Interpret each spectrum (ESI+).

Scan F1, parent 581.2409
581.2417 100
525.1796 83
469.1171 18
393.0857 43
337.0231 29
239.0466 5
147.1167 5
Neutral losses: C4H8 to 525.1796. Low-mass fragments fit 147.1167 C11H15+. Candidate ion formulas, none certain: C29H43O8P2+ (score 0.19, explains 100%). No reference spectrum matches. tR 8.0 min.

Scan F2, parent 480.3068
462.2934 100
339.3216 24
The ion is C23H47NO7P+. This scan alone may not settle the call. tR 8.0 min.

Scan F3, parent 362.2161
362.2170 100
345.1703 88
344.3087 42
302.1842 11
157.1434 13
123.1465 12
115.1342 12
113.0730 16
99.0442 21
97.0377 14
The ion is C17H32NO7+. This scan alone may not settle the call. tR 8.2 min.

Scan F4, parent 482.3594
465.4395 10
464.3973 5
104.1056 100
The ion is C24H53NO6P+. This scan alone may not settle the call. tR 8.3 min.

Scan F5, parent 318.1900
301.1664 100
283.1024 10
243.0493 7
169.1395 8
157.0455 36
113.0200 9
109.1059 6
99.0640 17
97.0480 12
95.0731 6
The ion is C15H28NO6+. This scan alone may not settle the call. tR 8.4 min.

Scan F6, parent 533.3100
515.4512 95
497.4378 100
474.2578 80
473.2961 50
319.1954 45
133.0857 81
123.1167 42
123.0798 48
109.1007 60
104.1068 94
Low-mass fragments fit 133.0857 C6H13O3+, 123.1167 C9H15+, 109.1007 C8H13+, 104.1068 C5H14NO+. Commonly read as 133.0857 (polyethylene glycol unit), 104.1068 (choline), though other structures fit. No formula scored well. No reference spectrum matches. tR 8.5 min.

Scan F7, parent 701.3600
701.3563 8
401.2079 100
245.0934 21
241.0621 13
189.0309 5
Best ion formula, uncertain: C35H59O10P2+. Confidence 0.75. tR 8.6 min.
Annotated peaks: 189.0309 C7H10O4P+; 241.0621 C11H14O4P+; 245.0934 C11H18O4P+; 401.2079 C20H34O6P+; 701.3563 C35H59O10P2+ (precursor)

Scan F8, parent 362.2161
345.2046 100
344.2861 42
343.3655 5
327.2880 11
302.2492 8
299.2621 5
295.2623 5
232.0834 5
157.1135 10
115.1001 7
The ion is C17H32NO7+. This scan alone may not settle the call. tR 8.7 min.

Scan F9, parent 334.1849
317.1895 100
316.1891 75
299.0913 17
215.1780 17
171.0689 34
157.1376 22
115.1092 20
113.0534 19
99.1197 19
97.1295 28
The ion is C15H28NO7+. This scan alone may not settle the call. tR 8.7 min.

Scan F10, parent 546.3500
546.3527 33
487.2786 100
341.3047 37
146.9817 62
Likely the lipid LPC 18:0 (C26H54NO7P, [M+Na]+). Confidence 0.74. tR 8.8 min.
Annotated peaks: 146.9817 C2H5NaO4P+; 341.3047 C21H41O3+; 487.2786 C23H45NaO7P+; 546.3527 C26H54NNaO7P+ (precursor)

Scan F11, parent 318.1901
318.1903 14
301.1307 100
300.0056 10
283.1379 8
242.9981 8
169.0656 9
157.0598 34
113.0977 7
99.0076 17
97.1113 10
The ion is C15H28NO6+. This scan alone may not settle the call. Much of the strong signal is not assigned to this ion. tR 8.9 min.

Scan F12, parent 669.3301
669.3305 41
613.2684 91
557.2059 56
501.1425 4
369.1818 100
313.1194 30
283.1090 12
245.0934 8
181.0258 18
Neutral losses: C4H8 to 613.2684. Candidate ion formulas, none certain: C41H46N2NaO5+ (score 0.11, explains 100%). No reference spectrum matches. tR 8.9 min.

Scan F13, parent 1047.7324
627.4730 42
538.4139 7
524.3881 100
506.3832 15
The ion is C52H109N2O14P2+. This scan alone may not settle the call. Much of the strong signal is not assigned to this ion. tR 9.2 min.

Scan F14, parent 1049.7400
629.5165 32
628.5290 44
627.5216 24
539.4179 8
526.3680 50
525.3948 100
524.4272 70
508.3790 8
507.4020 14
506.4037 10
The ion is C52H109N2O14P2+. What was isolated is the M+2 isotope of that ion. tR 9.2 min.

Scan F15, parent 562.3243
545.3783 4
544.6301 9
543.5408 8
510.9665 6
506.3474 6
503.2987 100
The ion is C26H54KNO7P+. This scan alone may not settle the call. Much of the strong signal is not assigned to this ion. tR 9.2 min.

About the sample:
Organism or sample type: Homo sapiens
Instrument: LTQ Velos ETD
Method: LC-MS/MS lipidomics, positive mode
Material: blood plasma
Data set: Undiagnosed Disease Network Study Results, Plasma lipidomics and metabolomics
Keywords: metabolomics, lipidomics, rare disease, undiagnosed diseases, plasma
